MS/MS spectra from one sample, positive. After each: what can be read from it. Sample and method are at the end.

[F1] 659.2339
strong (>30%): 195.0293 [C9H7O5+] 243.1132 285.1237 303.1342 337.0708 [C19H13O6+] 461.1598 [C27H25O7+] 485.1594 503.1703 521.1810 [C29H29O9+] 539.1915 [C29H31O10+] 587.1923 [C33H31O10+ (loss of H8O4)] 605.2028 [C33H33O11+ (loss of 3 H2O)] 623.2132 [C33H35O12+ (loss of 2 H2O)] 641.2221 659.2321 [C33H39O14+ (precursor)]
medium (5-30%): 67.0551 [C5H7+] 85.0291 [C4H5O2+] 165.0187 [C8H5O4+] 167.0341 [C8H7O4+] 323.0560 [C18H11O6+] 363.0871 [C21H15O6+] 445.1655 [C27H25O6+] 457.1642 475.1769 [C28H27O7+] 479.1710 [C27H27O8+] 497.1809 [C27H29O9+] 527.1713 [C31H27O8+] 545.1813 [C31H29O9+]
Result: Ion C33H39O14+, likely [M+H]+ of C33H38O14; structure open. CE 27.5.

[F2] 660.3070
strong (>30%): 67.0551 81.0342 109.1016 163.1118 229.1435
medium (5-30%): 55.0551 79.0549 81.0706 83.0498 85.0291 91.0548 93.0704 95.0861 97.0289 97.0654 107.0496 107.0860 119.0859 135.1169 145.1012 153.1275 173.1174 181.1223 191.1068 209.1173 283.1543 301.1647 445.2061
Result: Fragments with one fitting formula: 173.1174 C9H17O3+, 163.1118 C11H15O+, 153.1275 C10H17O+, 145.1012 C11H13+, 135.1169 C10H15+, 119.0859 C9H11+, 109.1016 C8H13+, 107.0860 C8H11+, 107.0496 C7H7O+, 97.0654 C6H9O+, 97.0289 C5H5O2+, 95.0861 C7H11+, 93.0704 C7H9+, 91.0548 C7H7+, 85.0291 C4H5O2+, 83.0498 C5H7O+, 81.0706 C6H9+, 81.0342 C5H5O+, 79.0549 C6H7+. No formula scored well. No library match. CE 27.5.

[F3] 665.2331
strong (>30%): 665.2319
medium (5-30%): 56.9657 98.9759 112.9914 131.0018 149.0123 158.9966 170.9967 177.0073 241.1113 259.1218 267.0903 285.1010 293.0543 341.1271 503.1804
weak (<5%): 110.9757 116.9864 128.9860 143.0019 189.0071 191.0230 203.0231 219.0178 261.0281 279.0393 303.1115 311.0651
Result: Precursor loses C6H10O5 to 503.1804, C12H20O10 to 341.1271. No formula scored well. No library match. CE 27.5.

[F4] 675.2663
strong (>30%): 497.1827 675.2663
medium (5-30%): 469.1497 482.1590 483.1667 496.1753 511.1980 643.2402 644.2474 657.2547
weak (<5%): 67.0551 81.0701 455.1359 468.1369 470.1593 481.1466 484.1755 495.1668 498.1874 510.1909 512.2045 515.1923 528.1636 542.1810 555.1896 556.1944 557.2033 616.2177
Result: No formula scored well. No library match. CE 27.5.

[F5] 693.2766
strong (>30%): 259.1078 [C14H15N2O3+] 301.1183 [C16H17N2O4+] 319.1288
medium (5-30%): 172.0394 [C10H6NO2+] 186.0915 [C12H12NO+] 203.1179 [C12H15N2O+] 204.0656 [C11H10NO3+] 214.0864 [C13H12NO2+] 215.0815 [C12H11N2O2+] 231.1132 [C13H15N2O2+] 255.1131 [C15H15N2O2+] 273.1231 325.1182 337.1393 675.2648
weak (<5%): 122.0603 124.0759 136.0757 144.0445 152.0710 166.0865 190.0497 202.1093 228.1019 241.0977 256.0963 283.1087 357.1454 [C19H21N2O5+]
Result: Ion formula probably C35H41N4O11+. CE 27.5.

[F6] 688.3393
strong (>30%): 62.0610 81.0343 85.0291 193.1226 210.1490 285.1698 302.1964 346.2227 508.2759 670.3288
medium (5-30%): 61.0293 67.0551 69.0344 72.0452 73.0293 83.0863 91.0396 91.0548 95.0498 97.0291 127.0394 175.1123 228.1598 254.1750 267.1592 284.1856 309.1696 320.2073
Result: Precursor loses C6H12O6 to 508.2759. Ranked ion formulas (unconfirmed): C29H54NO17+ (score 0.82, explains 76%). If right, neutral C29H53NO17, [M+H]+. If C29H54NO17+: assigned ions: 670.3288 C29H52NO16+, 508.2759 C23H42NO11+, 346.2227 C17H32NO6+, 320.2073 C15H30NO6+, 302.1964 C15H28NO5+, 285.1698 C15H25O5+, 284.1856 C15H26NO4+, 267.1592 C15H23O4+, 254.1750 C14H24NO3+, 228.1598 C12H22NO3+, 210.1490 C12H20NO2+, 193.1226 C12H17O2+, 175.1123 C12H15O+, 127.0394 C6H7O3+, 97.0291 C5H5O2+, 95.0498 C6H7O+, 91.0548 C7H7+, 91.0396 C3H7O3+, 85.0291 C4H5O2+, 83.0863 C6H11+, 81.0343 C5H5O+, 73.0293 C3H5O2+, 72.0452 C3H6NO+, 69.0344 C4H5O+, 67.0551 C5H7+, 62.0610 C2H8NO+, 61.0293 C2H5O2+. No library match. CE 27.5.

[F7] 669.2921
strong (>30%): 669.2919 [C37H41N4O8+ (precursor)]
medium (5-30%): 421.1995 [C21H29N2O7+] 435.2165 [C25H29N3O4+•] 449.2390 463.2051 495.2347 523.2716 582.2835 609.2717 [C35H37N4O6+ (loss of C2H4O2)]
weak (<5%): 67.0550 [C5H7+] 69.0707 [C5H9+] 81.0706 [C6H9+] 93.0704 [C7H9+] 95.0862 [C7H11+] 105.0704 [C8H9+] 109.1015 [C8H13+] 436.2263 461.1984 475.2163 476.2214 491.2422 [C28H33N3O5+•] 507.2405 [C31H31N4O3+] 522.2642 549.2510 550.2581 567.2584 637.2660 [C36H37N4O7+ (loss of CH4O)] 651.2809
Result: Ion C37H41N4O8+, likely [M+H]+ of C37H40N4O8; structure open. CE 27.5.

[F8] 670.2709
strong (>30%): 137.0598 [C8H9O2+] 175.0755 [C11H11O2+] 187.0756 [C12H11O2+] 235.0967 [C13H15O4+]
medium (5-30%): 57.0344 [C3H5O+] 69.0343 [C4H5O+] 85.0291 [C4H5O2+] 87.0447 [C4H7O2+] 97.0290 [C5H5O2+] 115.0394 [C5H7O3+] 133.0497 [C5H9O4+] 143.0492 [C10H7O+] 150.0764 [C5H12NO4+] 160.0520 [C10H8O2+•] 189.0913 [C12H13O2+] 205.0859 [C12H13O3+] 291.1012 323.1292 [C20H19O4+] 341.1389 [C20H21O5+]
weak (<5%): 70.0659 81.0343 91.0545 115.0543 [C9H7+] 129.0701 131.0490 147.0444 [C9H7O2+] 157.0652 [C11H9O+] 217.0862
Result: Tentatively COc1cc(C2OCC3C(c4ccc(OC5OC(COC6OCC(O)(CO)C6O)C(O)C(O)C5O)c(OC)c4)OCC23)ccc1O or a related isomer (C31H40O15, [M+NH4]+). CE 27.5.
Chance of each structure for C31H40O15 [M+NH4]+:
COc1cc(C2OCC3C(c4ccc(OC5OCC(O)(CO)C5O)c(OC)c4)OCC23)ccc1OC1OC(CO)C(O)C(O)C1O, p=0.24
COc1cc(C2OCC3C(c4ccc(OC5OC(COC6OCC(O)(CO)C6O)C(O)C(O)C5O)c(OC)c4)OCC23)ccc1O, p=0.06
COc1cc(C2OCC3C(c4ccc(OC5OC(CO)C(O)C(O)C5OC5OCC(O)(CO)C5O)c(OC)c4)OCC23)ccc1O, p=0.05
something else, p=0.65

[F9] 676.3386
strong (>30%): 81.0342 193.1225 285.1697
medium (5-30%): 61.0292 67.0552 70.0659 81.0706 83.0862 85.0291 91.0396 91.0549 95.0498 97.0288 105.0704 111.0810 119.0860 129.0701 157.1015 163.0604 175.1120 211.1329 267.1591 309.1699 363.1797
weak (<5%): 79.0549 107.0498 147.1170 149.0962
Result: Ranked ion formulas (unconfirmed): C28H54NO17+ (score 0.86, explains 90%). If C28H54NO17+: assigned ions: 309.1699 C17H25O5+, 285.1697 C15H25O5+, 267.1591 C15H23O4+, 211.1329 C12H19O3+, 193.1225 C12H17O2+, 175.1120 C12H15O+, 163.0604 C6H11O5+, 157.1015 C12H13+, 149.0962 C10H13O+, 147.1170 C11H15+, 129.0701 C10H9+, 119.0860 C9H11+, 111.0810 C7H11O+, 107.0498 C7H7O+, 105.0704 C8H9+, 97.0288 C5H5O2+, 95.0498 C6H7O+, 91.0549 C7H7+, 91.0396 C3H7O3+, 85.0291 C4H5O2+, 83.0862 C6H11+, 81.0706 C6H9+, 81.0342 C5H5O+, 79.0549 C6H7+, 67.0552 C5H7+, 61.0292 C2H5O2+. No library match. CE 27.5.

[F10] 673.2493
strong (>30%): 299.0552 [C16H11O6+] 328.0580 [C17H12O7+•] 521.1807 [C29H29O9+] 523.1967 [C29H31O9+] 553.2069 [C30H33O10+] 577.2076 [C32H33O10+ (loss of C2H8O4)] 637.2280 [C34H37O12+ (loss of 2 H2O)] 655.2387 [C34H39O13+ (loss of H2O)] 673.2487 [C34H41O14+ (precursor)]
medium (5-30%): 67.0551 [C5H7+] 79.0550 [C6H7+] 81.0706 [C6H9+] 91.0549 [C7H7+] 137.0235 [C7H5O3+] 195.0295 [C9H7O5+] 269.0442 298.0473 [C16H10O6+•] 300.0629 [C16H12O6+•] 310.0479 [C17H10O6+•] 311.0549 329.0656 [C17H13O7+] 463.1764 [C27H27O7+] 491.1680 503.1698 511.1975 [C28H31O9+] 535.1959 607.2155 619.2169
Result: Ion formula probably C34H41O14+. CE 27.5.

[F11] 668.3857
strong (>30%): 67.0551 [C5H7+] 81.0706 [C6H9+] 95.0861 [C7H11+] 217.1954 [C16H25+] 235.2058 [C16H27O+] 309.2423
medium (5-30%): 61.0294 [C2H5O2+] 69.0707 [C5H9+] 79.0551 [C6H7+] 83.0862 [C6H11+] 85.0291 [C4H5O2+] 91.0396 [C3H7O3+] 91.0550 [C7H7+] 93.0706 [C7H9+] 97.0291 [C5H5O2+] 107.0860 [C8H11+] 109.1016 [C8H13+] 119.0857 [C9H11+] 121.1016 [C9H13+] 123.1170 [C9H15+] 133.1016 [C10H13+] 135.1170 [C10H15+] 137.1326 [C10H17+] 145.0499 [C6H9O4+] 151.1484 [C11H19+] 161.1327 [C12H17+] 163.0603 [C6H11O5+] 327.2520
Result: Ion formula probably C31H58NO14+. CE 27.5.

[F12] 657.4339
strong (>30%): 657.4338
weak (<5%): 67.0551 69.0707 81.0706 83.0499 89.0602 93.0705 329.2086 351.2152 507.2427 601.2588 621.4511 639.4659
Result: Fragments with one fitting formula: 93.0705 C7H9+, 89.0602 C4H9O2+, 83.0499 C5H7O+, 81.0706 C6H9+. No formula scored well. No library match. CE 27.5.

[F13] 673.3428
strong (>30%): 57.0344 [C3H5O+] 61.0293 [C2H5O2+] 67.0551 [C5H7+] 69.0343 [C4H5O+] 79.0550 [C6H7+] 81.0342 [C5H5O+] 81.0706 [C6H9+] 83.0499 [C5H7O+] 85.0291 [C4H5O2+] 91.0548 [C7H7+] 93.0705 [C7H9+] 95.0862 [C7H11+] 97.0289 [C5H5O2+] 105.0703 [C8H9+] 107.0860 [C8H11+] 119.0858 [C9H11+] 127.0392 [C6H7O3+] 131.0856 [C10H11+] 133.1013 [C10H13+] 145.1012 [C11H13+] 173.0448 [C7H9O5+] 269.1748 [C15H25O4+] 275.2005 [C18H27O2+] 349.2376 [C21H33O4+] 413.2177 [C21H33O8+] 479.1707 497.1810
medium (5-30%): 109.0289 [C6H5O2+]
Result: Ion formula probably C33H53O14+. CE 27.5.

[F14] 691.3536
strong (>30%): 349.2375 [C21H33O4+]
medium (5-30%): 55.0188 [C3H3O+] 67.0551 [C5H7+] 69.0708 [C5H9+] 79.0549 [C6H7+] 81.0342 [C5H5O+] 81.0706 [C6H9+] 91.0549 [C7H7+] 93.0706 [C7H9+] 95.0862 [C7H11+] 97.0654 [C6H9O+] 105.0704 [C8H9+] 107.0496 [C7H7O+] 107.0861 [C8H11+] 119.0859 [C9H11+] 131.0858 [C10H11+] 133.1014 [C10H13+] 145.1013 [C11H13+] 179.1432 [C12H19O+] 275.2007 [C18H27O2+]
weak (<5%): 55.0552 95.0135 [C5H3O2+] 95.0496 117.0703 [C9H9+] 135.1168 147.1170 [C11H15+] 159.1171 511.2929
Result: Ion C33H55O15+, likely [M+H]+ of C33H54O15; structure open. CE 27.5.

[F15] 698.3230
strong (>30%): 346.2590 [C18H36NO5+] 698.3225 [C30H52NO17+ (precursor)]
medium (5-30%): 55.0187 [C3H3O+] 60.0453 [C2H6NO+] 67.0551 [C5H7+] 69.0343 [C4H5O+] 70.0659 [C4H8N+] 71.0136 [C3H3O2+] 73.0292 [C3H5O2+] 80.0502 [C5H6N+] 81.0707 [C6H9+] 85.0291 [C4H5O2+] 94.0658 [C6H8N+] 97.0289 [C5H5O2+] 101.0238 [C4H5O3+] 115.0393 [C5H7O3+] 132.0657 [C5H10NO3+] 143.0340 [C6H7O4+] 161.0448 [C6H9O5+] 287.0552 [C15H11O6+] 288.0585 290.2111 292.2267 326.2331 [C18H32NO4+] 328.2482 344.2430 362.2536 680.3123
Result: Ion formula probably C30H52NO17+. CE 27.5.

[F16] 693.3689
strong (>30%): 351.2532 [C21H35O4+]
medium (5-30%): 55.0552 [C4H7+] 57.0342 [C3H5O+] 67.0551 [C5H7+] 69.0709 [C5H9+] 71.0864 [C5H11+] 79.0550 [C6H7+] 81.0706 [C6H9+] 83.0862 [C6H11+] 91.0549 [C7H7+] 93.0705 [C7H9+] 95.0862 [C7H11+] 97.0289 [C5H5O2+] 99.0810 [C6H11O+] 105.0704 [C8H9+] 107.0861 [C8H11+] 109.1016 [C8H13+] 119.0860 [C9H11+] 121.1015 [C9H13+] 133.1013 [C10H13+] 135.1171 [C10H15+] 147.1168 [C11H15+] 149.1329 [C11H17+] 151.1118 [C10H15O+] 161.1326 [C12H17+] 179.1434 [C12H19O+] 277.2165 [C18H29O2+] 513.3062 [C27H45O9+]
Result: Ion formula probably C33H57O15+. CE 27.5.

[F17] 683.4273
strong (>30%): 119.0495 [C8H7O+] 147.0442 [C9H7O2+] 537.3903 [C30H53N2O6+] 683.4271 [C39H59N2O8+ (precursor)]
medium (5-30%): 91.0548 [C7H7+] 519.3799 [C30H51N2O5+] 665.4185 [C39H57N2O7+ (loss of H2O)]
weak (<5%): 55.0549 60.0451 67.0548 70.0660 79.0549 81.0706 94.0657 95.0860 96.0813 97.0890 97.1017 110.0967 122.0969 136.1121 [C9H14N+] 327.2652 351.2652 463.3526 501.3700
Result: Ion formula probably C39H59N2O8+. CE 27.5.

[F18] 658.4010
strong (>30%): 57.0708 [C4H9+] 71.0863 [C5H11+] 299.2582 [C18H35O3+] 317.2689 [C18H37O4+]
medium (5-30%): 57.0344 [C3H5O+] 61.0293 [C2H5O2+] 67.0552 [C5H7+] 69.0707 [C5H9+] 70.0660 81.0706 [C6H9+] 83.0862 [C6H11+] 85.0291 [C4H5O2+] 85.1019 [C6H13+] 88.0764 91.0396 [C3H7O3+] 95.0861 [C7H11+] 97.0290 [C5H5O2+] 102.0918 109.1015 [C8H13+] 145.0500 [C6H9O4+] 149.0237 [C8H5O3+] 163.0607 [C6H11O5+] 193.0497 [C10H9O4+] 225.2217 [C15H29O+] 237.0756 [C12H13O5+] 256.2634 [C16H34NO+] 385.0913 429.1171
Result: Ion formula probably C30H60NO14+. CE 27.5.

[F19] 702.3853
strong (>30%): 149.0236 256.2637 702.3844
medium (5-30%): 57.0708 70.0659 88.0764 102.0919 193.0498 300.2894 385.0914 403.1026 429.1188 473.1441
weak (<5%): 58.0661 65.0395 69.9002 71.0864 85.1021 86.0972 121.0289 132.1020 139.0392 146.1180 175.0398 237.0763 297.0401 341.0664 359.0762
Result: Fragments with one fitting formula: 102.0919 C5H12NO+, 88.0764 C4H10NO+. No formula scored well. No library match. CE 27.5.

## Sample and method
Species named by the depositors: Broussonetia papyrifera
MS platform: Q Exactive
Study: Reference metabolome of Broussonetia papyrifera, several tissues, redundant spectra removed
